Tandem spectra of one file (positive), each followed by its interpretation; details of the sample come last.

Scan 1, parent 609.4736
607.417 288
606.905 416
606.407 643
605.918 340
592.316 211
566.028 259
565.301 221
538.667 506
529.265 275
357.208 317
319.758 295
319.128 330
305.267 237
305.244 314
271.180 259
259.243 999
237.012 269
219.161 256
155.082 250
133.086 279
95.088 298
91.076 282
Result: Fragments with one fitting formula: 91.076 C4H11O2+. Formula: undetermined. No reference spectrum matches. Retention time: 7.5 min.

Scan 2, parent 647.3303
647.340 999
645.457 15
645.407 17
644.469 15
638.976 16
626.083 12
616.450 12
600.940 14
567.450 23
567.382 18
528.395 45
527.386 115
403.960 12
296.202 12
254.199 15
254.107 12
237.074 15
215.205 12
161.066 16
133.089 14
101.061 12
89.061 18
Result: Fragments with one fitting formula: 89.061 C4H9O2+. Formula: undetermined. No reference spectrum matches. Retention time: 7.3 min.

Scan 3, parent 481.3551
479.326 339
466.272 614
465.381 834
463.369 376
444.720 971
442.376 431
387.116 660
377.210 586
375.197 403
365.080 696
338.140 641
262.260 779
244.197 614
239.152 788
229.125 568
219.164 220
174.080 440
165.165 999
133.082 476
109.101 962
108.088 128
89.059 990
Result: Fragments with one fitting formula: 165.165 C12H21+, 89.059 C4H9O2+. Formula: undetermined. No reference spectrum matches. Retention time: 7.6 min.

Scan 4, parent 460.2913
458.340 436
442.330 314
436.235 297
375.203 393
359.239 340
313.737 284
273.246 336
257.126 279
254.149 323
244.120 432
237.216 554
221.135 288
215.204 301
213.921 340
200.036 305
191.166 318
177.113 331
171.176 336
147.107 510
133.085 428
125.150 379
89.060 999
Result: Fragments with one fitting formula: 171.176 C11H23O+, 89.060 C4H9O2+. Formula: undetermined. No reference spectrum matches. Retention time: 7.2 min.

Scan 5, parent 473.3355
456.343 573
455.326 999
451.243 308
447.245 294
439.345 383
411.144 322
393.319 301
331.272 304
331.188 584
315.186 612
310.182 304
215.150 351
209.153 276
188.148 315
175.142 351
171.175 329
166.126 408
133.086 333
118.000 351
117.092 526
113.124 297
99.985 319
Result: Mass differences fit H2O to 455.326, H2S to 439.345. Fragments with one fitting formula: 117.092 C6H13O2+. Formula: undetermined. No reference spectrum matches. Retention time: 6.7 min.

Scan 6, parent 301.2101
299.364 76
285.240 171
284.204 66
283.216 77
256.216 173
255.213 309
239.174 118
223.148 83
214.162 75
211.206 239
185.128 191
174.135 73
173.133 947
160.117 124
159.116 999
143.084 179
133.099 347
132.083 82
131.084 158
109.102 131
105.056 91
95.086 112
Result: Fragments with one fitting formula: 109.102 C8H13+. Formula candidates: C15H29N2O4+ 0.17. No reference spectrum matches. Retention time: 6.6 min.

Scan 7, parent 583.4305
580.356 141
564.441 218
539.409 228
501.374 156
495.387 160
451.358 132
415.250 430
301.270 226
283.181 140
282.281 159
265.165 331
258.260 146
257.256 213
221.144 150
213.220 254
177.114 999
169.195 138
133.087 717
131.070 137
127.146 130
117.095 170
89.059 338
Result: Fragments with one fitting formula: 169.195 C12H25+, 127.146 C9H19+, 89.059 C4H9O2+. Formula: undetermined. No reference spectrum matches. Retention time: 6.7 min.

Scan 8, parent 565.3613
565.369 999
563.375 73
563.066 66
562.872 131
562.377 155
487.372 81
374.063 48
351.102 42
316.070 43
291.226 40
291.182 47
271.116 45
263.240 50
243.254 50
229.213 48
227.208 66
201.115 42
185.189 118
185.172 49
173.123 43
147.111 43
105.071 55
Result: Fragments with one fitting formula: 147.111 C6H15N2O2+. Formula: undetermined. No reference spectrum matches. Retention time: 6.8 min.

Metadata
MS platform: maXis
Preparation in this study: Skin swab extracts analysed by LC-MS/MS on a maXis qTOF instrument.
Sample metadata: run type: pooled QC
Dataset: skin swabs
Accession: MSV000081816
